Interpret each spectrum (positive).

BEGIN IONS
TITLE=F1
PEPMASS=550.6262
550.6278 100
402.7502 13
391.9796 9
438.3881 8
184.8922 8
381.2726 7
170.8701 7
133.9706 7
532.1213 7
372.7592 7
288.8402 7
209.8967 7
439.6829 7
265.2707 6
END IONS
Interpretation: Reads as inorganic or metal-containing ion. Eluted at 8.2 min.

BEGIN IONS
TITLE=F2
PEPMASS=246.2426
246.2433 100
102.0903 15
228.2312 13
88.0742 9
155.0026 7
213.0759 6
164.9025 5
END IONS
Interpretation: Composition C14H32NO2+; not identified further. A better scan would help confirm this. Eluted at 4.5 min.
Ranked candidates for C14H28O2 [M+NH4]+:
- Myristic acid, CCCCCCCCCCCCCC(=O)O (0.27)
- none of these (0.73)
Annotated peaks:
- 102.0903 C5H12NO+ (C9H20O lost)
- 228.2312 C14H30NO+ (H2O lost)
- 246.2433 precursor

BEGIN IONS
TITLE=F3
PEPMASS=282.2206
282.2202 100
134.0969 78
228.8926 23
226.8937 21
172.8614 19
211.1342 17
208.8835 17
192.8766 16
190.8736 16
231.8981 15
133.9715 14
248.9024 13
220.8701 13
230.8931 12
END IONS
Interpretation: Tentative composition C20H28N+. Some main peaks are unassigned, so the spectrum may be mixed. Eluted at 8.2 min.

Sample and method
MS platform: impact
Run type: blank
Method: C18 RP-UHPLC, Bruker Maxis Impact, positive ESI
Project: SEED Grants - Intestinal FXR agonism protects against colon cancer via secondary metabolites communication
